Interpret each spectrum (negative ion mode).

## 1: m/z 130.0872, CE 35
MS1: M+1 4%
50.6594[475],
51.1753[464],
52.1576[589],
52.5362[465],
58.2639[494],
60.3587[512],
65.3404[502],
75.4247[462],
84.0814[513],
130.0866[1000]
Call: Tentative composition C6H12NO2-. This scan alone may not settle the call. Some main peaks are unassigned, so the spectrum may be mixed. RT 6.8 min.

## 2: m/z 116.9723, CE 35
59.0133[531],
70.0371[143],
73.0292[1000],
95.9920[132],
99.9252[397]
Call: Unassigned. The spectrum may be mixed. RT 6.7 min.

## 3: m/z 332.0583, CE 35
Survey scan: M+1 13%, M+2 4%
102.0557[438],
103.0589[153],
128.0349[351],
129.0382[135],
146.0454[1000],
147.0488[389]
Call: Tentative composition C10H13N5O6P-. The selected precursor is its M+2 isotope peak. RT 6.1 min.

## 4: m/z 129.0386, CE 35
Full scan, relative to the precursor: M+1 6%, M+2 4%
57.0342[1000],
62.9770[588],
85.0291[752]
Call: Tentative composition C5H6NO3-. The selected precursor is its M+1 isotope peak. RT 6.1 min.

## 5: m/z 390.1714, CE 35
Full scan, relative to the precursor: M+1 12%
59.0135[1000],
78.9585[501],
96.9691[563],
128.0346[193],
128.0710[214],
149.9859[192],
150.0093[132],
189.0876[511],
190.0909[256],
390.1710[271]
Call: The ion is C15H25N4O8-. The selected precursor is its M+1 isotope peak. RT 6.5 min.

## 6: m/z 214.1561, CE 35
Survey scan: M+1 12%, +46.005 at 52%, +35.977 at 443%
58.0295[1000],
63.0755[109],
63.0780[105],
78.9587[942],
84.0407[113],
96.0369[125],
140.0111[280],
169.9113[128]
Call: Tentative composition C10H20N3O2-. This scan alone may not settle the call. Some main peaks are unassigned, so the spectrum may be mixed. RT 6.6 min.

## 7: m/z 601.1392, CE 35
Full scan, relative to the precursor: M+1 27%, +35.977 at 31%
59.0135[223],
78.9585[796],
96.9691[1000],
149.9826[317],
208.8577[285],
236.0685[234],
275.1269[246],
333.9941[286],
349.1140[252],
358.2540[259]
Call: Tentative formulas, best first: C19H30N4O16P- (77% of fragment height). RT 6.8 min.

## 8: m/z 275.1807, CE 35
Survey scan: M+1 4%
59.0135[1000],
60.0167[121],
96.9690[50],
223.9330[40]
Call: The ion is C12H24N3O4-. The selected precursor is its M+1 isotope peak. RT 6.6 min.

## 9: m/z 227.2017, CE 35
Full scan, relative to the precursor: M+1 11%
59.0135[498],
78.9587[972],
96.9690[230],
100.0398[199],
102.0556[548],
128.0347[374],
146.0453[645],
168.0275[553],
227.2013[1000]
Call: The ion is C14H27O2-. Some main peaks are unassigned, so the spectrum may be mixed. RT 6.0 min.

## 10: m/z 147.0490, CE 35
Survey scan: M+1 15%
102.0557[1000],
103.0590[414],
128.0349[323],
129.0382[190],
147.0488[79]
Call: [M-H]- of C5H9NO4, probably glutamic acid, NC(CCC(=O)O)C(=O)O. The selected precursor is its M+1 isotope peak. RT 6.1 min.

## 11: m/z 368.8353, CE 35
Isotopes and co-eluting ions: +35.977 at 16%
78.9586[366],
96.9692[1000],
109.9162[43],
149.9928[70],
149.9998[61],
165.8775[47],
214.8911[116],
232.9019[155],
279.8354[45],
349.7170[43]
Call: Reads as inorganic or metal-containing ion. RT 6.5 min.

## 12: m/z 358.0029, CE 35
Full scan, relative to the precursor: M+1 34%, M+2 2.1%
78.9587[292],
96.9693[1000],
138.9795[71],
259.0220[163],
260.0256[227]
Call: The ion is C6H15O13P2-. The selected precursor is its M+1 isotope peak. RT 6.4 min.

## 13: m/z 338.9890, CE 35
59.0135[1000] C2H3O2-,
78.9585[85] O3P-,
96.9693[263] H2O4P-,
141.0164[69],
142.9747[234] CH4O6P-,
156.9899[163] C2H6O6P-
Call: Ion C6H13O12P2-, likely [M-H]- of C6H14O12P2; structure open. This scan alone may not settle the call. RT 7.0 min.
Structure candidates for C6H14O12P2 [M-H]-, most likely first: 21% 1,6-di-O-phosphono-fructose, O=C(COP(=O)(O)O)C(O)C(O)C(O)COP(=O)(O)O; 10% Fosfructose, O=P(O)(O)OCC1OC(O)(COP(=O)(O)O)C(O)C1O; 8% Glucose-1,6-diphosphate, O=P(O)(O)OCC1OC(OP(=O)(O)O)C(O)C(O)C1O; 5% Fructose 2,6-bisphosphate, O=P(O)(O)OCC1OC(CO)(OP(=O)(O)O)C(O)C1O; 56% something else

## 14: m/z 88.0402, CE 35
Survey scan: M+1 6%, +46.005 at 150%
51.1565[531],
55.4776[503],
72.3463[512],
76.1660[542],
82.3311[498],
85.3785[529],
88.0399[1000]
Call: Tentative composition C3H6NO2-. Possibly formed in the source. Some main peaks are unassigned, so the spectrum may be mixed. RT 6.9 min.

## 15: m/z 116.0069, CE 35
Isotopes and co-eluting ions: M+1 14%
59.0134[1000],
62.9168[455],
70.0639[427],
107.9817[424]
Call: Tentative composition C4H3O4-. The selected precursor is its M+1 isotope peak. RT 6.1 min.

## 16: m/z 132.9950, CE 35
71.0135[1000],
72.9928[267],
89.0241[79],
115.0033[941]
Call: Unknown. The spectrum may be mixed. RT 6.0 min.

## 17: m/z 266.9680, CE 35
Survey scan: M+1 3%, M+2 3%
78.9587[362] O3P-,
96.9692[1000] H2O4P-,
135.0306[45],
168.9903[79] C3H6O6P- loss of H3PO4
Call: Ion C3H9O10P2-, likely [M-H]- of C3H10O10P2; structure open. RT 6.4 min.
Structure candidates for C3H10O10P2 [M-H]-, most likely first: 24% (1,2-dihydroxy-3-phosphonooxypropyl) dihydrogen phosphate, O=P(O)(O)OCC(O)C(O)OP(=O)(O)O; 7% O=P(O)(O)OCC(O)(O)COP(=O)(O)O (in silico); 69% something else

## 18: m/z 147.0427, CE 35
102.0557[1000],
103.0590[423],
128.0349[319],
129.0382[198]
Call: No confident match or formula. The spectrum may be mixed. RT 6.1 min.

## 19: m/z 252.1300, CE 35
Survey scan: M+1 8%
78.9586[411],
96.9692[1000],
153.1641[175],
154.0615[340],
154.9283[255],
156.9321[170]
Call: No confident match or formula. RT 6.6 min.

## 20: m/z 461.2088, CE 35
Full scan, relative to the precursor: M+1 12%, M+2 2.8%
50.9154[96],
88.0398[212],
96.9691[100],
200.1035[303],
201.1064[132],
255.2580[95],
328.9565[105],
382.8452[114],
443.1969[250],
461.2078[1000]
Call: The ion is C18H30N5O9-. The selected precursor is its M+1 isotope peak. RT 6.5 min.

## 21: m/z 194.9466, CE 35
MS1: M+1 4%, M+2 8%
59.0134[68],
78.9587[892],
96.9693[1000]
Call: Probably not a sample metabolite as such: salt cluster ion, C2H5O6PK-. RT 7.0 min.

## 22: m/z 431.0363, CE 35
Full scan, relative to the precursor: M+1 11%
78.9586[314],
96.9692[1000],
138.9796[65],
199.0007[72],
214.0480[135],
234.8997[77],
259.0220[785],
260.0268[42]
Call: Tentative formulas, best first: C21H16ClO6S- (68% of fragment height). RT 6.3 min.

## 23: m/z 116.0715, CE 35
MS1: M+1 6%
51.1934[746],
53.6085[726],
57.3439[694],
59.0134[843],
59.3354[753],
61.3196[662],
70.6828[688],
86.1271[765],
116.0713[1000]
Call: The ion is C5H10NO2-. This scan alone may not settle the call. Some main peaks are unassigned, so the spectrum may be mixed. RT 6.9 min.

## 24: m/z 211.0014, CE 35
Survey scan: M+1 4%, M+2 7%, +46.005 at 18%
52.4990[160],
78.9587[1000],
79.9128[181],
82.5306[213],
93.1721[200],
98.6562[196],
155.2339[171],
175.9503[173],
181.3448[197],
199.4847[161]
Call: Ion C5H8O7P-, likely [M-H]- of C5H9O7P; structure open. Some main peaks are unassigned, so the spectrum may be mixed. RT 6.3 min.

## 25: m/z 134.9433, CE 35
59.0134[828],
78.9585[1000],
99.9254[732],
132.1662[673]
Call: Reads as inorganic or metal-containing ion. This scan alone may not settle the call. The spectrum may be mixed. RT 6.8 min.

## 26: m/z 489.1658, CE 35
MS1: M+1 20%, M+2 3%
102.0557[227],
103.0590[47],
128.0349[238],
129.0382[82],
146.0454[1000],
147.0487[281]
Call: No confident match or formula. RT 6.1 min.

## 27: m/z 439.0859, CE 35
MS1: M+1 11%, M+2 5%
78.9587[266] O3P-,
96.9692[1000] H2O4P-
Call: Tentative composition C12H24O15P-. This scan alone may not settle the call. RT 6.4 min.
Structure candidates for C11H23O13P [M+HCOO]-, most likely first: 6% O=P(O)(O)OC1C(CO)OC(OC(CO)C(O)C(O)CO)C(O)C1O; 4% O=P(O)(O)OCC(OC1OC(CO)C(O)C(O)C1O)C(O)C(O)CO; 90% something else

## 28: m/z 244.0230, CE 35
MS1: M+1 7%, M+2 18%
96.9597[1000],
102.0556[630] C4H8NO2-,
128.0348[405] C5H6NO3-,
146.0454[791] C5H8NO4- loss of H3PO4,
184.0013[147] C3H7NO6P- loss of C2H4O2
Call: Tentative composition C5H11NO8P-. Another ion of the same compound would help confirm this. RT 6.1 min.

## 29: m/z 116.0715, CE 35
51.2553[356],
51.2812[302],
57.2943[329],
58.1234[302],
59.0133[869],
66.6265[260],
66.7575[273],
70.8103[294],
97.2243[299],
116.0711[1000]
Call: The ion is C5H10NO2-. This scan alone may not settle the call. Some main peaks are unassigned, so the spectrum may be mixed. The spectrum may be mixed. RT 6.0 min.

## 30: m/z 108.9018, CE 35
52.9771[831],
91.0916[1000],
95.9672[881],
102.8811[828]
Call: Reads as inorganic or metal-containing ion. RT 6.8 min.

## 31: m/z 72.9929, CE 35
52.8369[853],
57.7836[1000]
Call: Tentative composition C2HO3-. Another ion of the same compound would help confirm this. Some main peaks are unassigned, so the spectrum may be mixed. RT 6.0 min.

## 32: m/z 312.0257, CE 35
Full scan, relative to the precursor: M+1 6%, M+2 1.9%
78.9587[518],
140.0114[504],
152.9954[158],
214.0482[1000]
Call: Tentative formulas, best first: C5H16NO10P2- (96% of fragment height). If C5H16NO10P2-: fragments: 214.0482 C5H13NO6P-, 152.9954 C3H6O5P-, 140.0114 C2H7NO4P-, 78.9587 O3P-. Losses from the precursor: H3PO4 to 214.0482. RT 6.4 min.

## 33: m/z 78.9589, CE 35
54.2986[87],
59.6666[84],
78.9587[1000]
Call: The ion is O3P-. Possibly formed in the source. RT 6.8 min.

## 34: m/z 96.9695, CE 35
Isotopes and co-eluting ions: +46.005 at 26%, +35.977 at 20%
60.9928[75],
78.9587[1000] O3P- loss of H2O,
96.9692[53] H2O4P- precursor
Call: The ion is H2O4P-. Possibly formed in the source. RT 6.9 min.

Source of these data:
Sample origin: Vibrio cholerae
Mass spectrometer: Thermo Fusion Orbitrap
Material: bacterial cells
Strain: N16961 background
Method: hilic neg
Run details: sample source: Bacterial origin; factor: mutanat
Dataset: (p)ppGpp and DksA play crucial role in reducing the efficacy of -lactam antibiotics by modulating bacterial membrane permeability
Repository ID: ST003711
